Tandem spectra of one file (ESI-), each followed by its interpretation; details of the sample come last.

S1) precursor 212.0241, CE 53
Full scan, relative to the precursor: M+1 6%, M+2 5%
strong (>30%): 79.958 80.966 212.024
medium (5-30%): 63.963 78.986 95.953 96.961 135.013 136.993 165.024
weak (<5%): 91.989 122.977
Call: Reads as inorganic or metal-containing ion. Estimated probability 0.80. RT 1.5 min.

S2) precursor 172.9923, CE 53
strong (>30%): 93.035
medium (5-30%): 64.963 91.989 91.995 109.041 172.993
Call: Losses from the precursor: SO3 to 93.035. RT 1.6 min.

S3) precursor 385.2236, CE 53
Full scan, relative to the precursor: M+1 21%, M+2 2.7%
strong (>30%): 75.009 [C2H3O3-] 385.224 [C20H33O7- precursor]
medium (5-30%): 55.019 [C3H3O-] 57.035 [C3H5O-] 59.014 [C2H3O2-] 68.998 [C3HO2-] 71.014 [C3H3O2-] 72.993 [C2HO3-] 85.030 [C4H5O2-]
weak (<5%): 53.003 67.019 [C4H3O-] 79.958 83.014 [C4H3O2-] 84.022 87.009 [C3H3O3-] 95.015 [C5H3O2-] 99.010 [C4H3O3-] 113.026
Call: Ion formula probably C20H33O7-. Estimated probability 0.67. RT 1.6 min.

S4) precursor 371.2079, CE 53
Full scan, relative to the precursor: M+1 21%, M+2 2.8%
strong (>30%): 75.009 [C2H3O3-] 371.208 [C19H31O7- precursor]
medium (5-30%): 55.019 [C3H3O-] 57.034 [C3H5O-] 59.014 [C2H3O2-] 68.998 [C3HO2-] 71.014 [C3H3O2-] 72.993 [C2HO3-] 85.030 [C4H5O2-] 113.026
weak (<5%): 67.019 [C4H3O-] 79.958 83.014 [C4H3O2-] 84.022 87.010 [C3H3O3-] 91.990 95.015 [C5H3O2-] 99.010 [C4H3O3-] 124.009
Call: Ion formula probably C19H31O7-. Estimated probability 0.70. RT 1.6 min.

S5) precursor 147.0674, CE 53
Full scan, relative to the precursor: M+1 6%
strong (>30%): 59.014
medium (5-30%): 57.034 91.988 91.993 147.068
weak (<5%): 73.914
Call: By mass alone: 59.014 C2H3O2-, 57.034 C3H5O-. RT 1.6 min.

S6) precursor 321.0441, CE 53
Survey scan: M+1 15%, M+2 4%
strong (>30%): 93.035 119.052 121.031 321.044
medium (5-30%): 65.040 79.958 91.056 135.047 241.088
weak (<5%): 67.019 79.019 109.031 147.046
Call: Ion formula C15H13O6S-; adduct and structure open. RT 1.6 min.

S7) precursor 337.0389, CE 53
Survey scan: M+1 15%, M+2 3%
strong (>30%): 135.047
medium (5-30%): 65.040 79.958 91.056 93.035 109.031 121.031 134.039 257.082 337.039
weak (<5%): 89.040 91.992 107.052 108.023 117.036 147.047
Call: C15H13O7S-; most likely C15H14O7S as [M-H]-. No structure assigned. RT 1.6 min.

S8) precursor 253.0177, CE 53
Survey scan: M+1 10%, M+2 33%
strong (>30%): 80.966 [HO3S-]
medium (5-30%): 79.958
weak (<5%): 91.990 253.019 [C11H9O5S- precursor]
Call: Tentatively menadione sulfonic acid, CC1(S(=O)(=O)O)CC(=O)c2ccccc2C1=O (C11H10O5S, [M-H]-). Likely class: Naphthalenes. Estimated probability 0.67. RT 1.6 min.
Possible structures for C11H10O5S [M-H]- (probability): menadione sulfonic acid, CC1(S(=O)(=O)O)CC(=O)c2ccccc2C1=O 67%; (2-methyl-1,4-dioxo-3H-naphthalen-2-yl) hydrogen sulfite, CC1(OS(=O)O)CC(=O)c2ccccc2C1=O 3%; other 30%

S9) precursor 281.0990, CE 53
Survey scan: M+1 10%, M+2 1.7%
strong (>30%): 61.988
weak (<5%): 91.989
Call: Ion formula C9H17N2O8-; adduct and structure open. A better scan would help confirm this. Estimated probability 0.91. RT 1.7 min.

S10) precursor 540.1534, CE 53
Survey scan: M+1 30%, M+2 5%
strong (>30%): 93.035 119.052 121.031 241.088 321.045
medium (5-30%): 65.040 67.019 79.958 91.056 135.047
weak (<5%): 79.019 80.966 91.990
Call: By mass alone: 67.019 C4H3O-, 65.040 C5H5-. RT 1.7 min.

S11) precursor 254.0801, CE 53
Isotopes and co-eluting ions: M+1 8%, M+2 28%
strong (>30%): 71.050 [C4H7O- (piece *C(C)(C)CO)] 80.966 88.041 [C3H6NO2-] 146.084 218.104 [C9H16NO5- loss of HCl]
medium (5-30%): 59.014 [C2H3O2- acetate or sugar cross-ring ion] 71.014 [C3H3O2-] 79.958 91.993 99.046 102.077
Call: [M+Cl]- of C9H17NO5, probably pantothenic acid, CC(C)(CO)C(O)C(=O)NCCC(=O)O. Likely class: Organooxygen compounds. Estimated probability 0.86. RT 1.7 min.
Possible structures for C9H17NO5 [M+Cl]- (probability): pantothenic acid, CC(C)(CO)C(O)C(=O)NCCC(=O)O 86%; other 14%

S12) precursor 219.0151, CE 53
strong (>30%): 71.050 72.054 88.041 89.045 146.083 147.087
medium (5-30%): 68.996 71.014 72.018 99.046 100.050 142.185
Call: By mass alone: 71.014 C3H3O2-. The spectrum may be mixed. RT 1.7 min.

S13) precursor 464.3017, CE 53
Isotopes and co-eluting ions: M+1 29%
strong (>30%): 74.025 [C2H4NO2-] 464.302 [C26H42NO6- precursor]
Call: Likely glycocholic acid, CC(CCC(=O)NCC(=O)O)C1CCC2C3C(O)CC4CC(O)CCC4(C)C3CC(O)C12C or a close isomer (C26H43NO6, [M-H]-). Likely class: Steroids and steroid derivatives. Estimated probability 0.83. RT 1.7 min.
Possible structures for C26H43NO6 [M-H]- (probability): glycohyocholic acid, CC(CCC(=O)NCC(=O)O)C1CCC2C3C(O)C(O)C4CC(O)CCC4(C)C3CCC12C 12%; glycocholic acid, CC(CCC(=O)NCC(=O)O)C1CCC2C3C(O)CC4CC(O)CCC4(C)C3CC(O)C12C 7%; CC(CCC(=O)NCC(=O)O)C1CCC2C3CC(O)C4CC(O)CCC4(C)C3CC(O)C12C 6%; CC(CCC(=O)NCC(=O)O)C1CCC2C3(O)CCC4CC(O)CCC4(C)C3CC(O)C12C 5%; other 70%

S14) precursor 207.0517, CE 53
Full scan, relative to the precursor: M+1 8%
strong (>30%): 89.025 [C3H5O3-]
medium (5-30%): 91.990
weak (<5%): 57.081 67.082 159.179
Call: C7H11O7-; most likely C7H12O7 as [M-H]-. No structure assigned. A better scan would help confirm this. Estimated probability 0.74. RT 1.7 min.

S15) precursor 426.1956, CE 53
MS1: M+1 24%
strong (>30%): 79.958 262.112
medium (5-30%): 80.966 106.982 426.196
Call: Ranked ion formulas (unconfirmed): C21H32NO6S- (score 0.74, explains 67%). Top candidate: [M-H]- of C21H33NO6S. If C21H32NO6S-: main product ions: 262.112 C11H20NO4S-, 80.966 HO3S-. RT 1.7 min.

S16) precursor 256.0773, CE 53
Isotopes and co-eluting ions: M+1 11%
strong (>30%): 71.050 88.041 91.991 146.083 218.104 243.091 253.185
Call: Tentatively pantothenic acid, CC(C)(CO)C(O)C(=O)NCCC(=O)O (C9H17NO5, [M+Cl]-). What was isolated is the M+2 isotope of that ion. Estimated probability 0.66. RT 1.7 min.

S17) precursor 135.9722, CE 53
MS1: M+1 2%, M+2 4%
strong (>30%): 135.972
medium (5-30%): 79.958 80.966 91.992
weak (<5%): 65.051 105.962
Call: Reads as inorganic or metal-containing ion. A better scan would help confirm this. Estimated probability 0.78. RT 1.8 min.

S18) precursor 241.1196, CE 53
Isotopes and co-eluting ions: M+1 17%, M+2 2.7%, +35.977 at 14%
strong (>30%): 82.030 [C4H4NO-] 91.993 197.130 [C10H17N2O2- loss of CO2] 241.120 [C11H17N2O4- precursor]
medium (5-30%): 53.982 70.030 [C3H4NO-] 73.928 101.893 141.104
Call: C11H17N2O4-; most likely C11H18N2O4 as [M-H]-. No structure assigned. A better scan would help confirm this. Estimated probability 0.91. RT 1.8 min.
Possible structures for C11H18N2O4 [M-H]- (probability): Pyroglutamylleucine, CC(C)CC(NC(=O)C1CCC(=O)N1)C(=O)O 17%; PyroglutamylIsoleucine, CCC(C)C(NC(=O)C1CCC(=O)N1)C(=O)O 4%; other 79%

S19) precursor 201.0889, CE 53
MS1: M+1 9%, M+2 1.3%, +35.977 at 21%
strong (>30%): 88.041 [C3H6NO2-] 115.089 201.089 [C8H13N2O4- precursor]
medium (5-30%): 58.030 [C2H4NO-] 71.086 [C5H11-] 87.057 [C3H7N2O-] 91.990 94.961 113.086 113.097 [C7H13O- loss of CN2O3] 118.000
Call: Likely 2-[[(2S)-2-acetamidopropanoyl]amino]propanoic acid, CC(=O)NC(C)C(=O)NC(C)C(=O)O or a close isomer (C8H14N2O4, [M-H]-). Likely class: Carboxylic acids and derivatives. Estimated probability 0.71. RT 1.8 min.
Possible structures for C8H14N2O4 [M-H]- (probability): 2-[[(2S)-2-acetamidopropanoyl]amino]propanoic acid, CC(=O)NC(C)C(=O)NC(C)C(=O)O 71%; other 29%

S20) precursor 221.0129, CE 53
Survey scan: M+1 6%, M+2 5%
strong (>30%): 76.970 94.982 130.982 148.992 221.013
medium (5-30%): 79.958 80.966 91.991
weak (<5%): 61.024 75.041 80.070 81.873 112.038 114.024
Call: Reads as inorganic or metal-containing ion. Estimated probability 0.80. RT 1.8 min.

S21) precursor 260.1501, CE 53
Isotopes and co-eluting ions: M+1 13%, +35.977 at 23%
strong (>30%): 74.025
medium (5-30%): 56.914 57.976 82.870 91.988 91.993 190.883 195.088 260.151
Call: By mass alone: 74.025 C2H4NO2-. Commonly read as 74.025 (glycinate), though other structures fit. Ranked ion formulas (unconfirmed): C12H22NO5- (score 0.50, explains 29%). Top candidate: [M-H]- of C12H23NO5. RT 1.8 min.

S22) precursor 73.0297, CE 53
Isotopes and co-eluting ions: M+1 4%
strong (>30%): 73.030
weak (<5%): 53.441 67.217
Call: Ion formula probably C3H5O2-. A better scan would help confirm this. RT 1.9 min.

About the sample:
Organism: Mus musculus
MS platform: Thermo Q Exactive Orbitrap
Study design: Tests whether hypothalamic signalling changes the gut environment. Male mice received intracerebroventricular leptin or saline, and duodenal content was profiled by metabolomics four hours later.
Material: duodenum intestinal content
Dose: 3 µg per mouse
Treatment: intracerebroventricular leptin
Time: 4 h after injection
Run details: treatment group: Leptin
Dataset: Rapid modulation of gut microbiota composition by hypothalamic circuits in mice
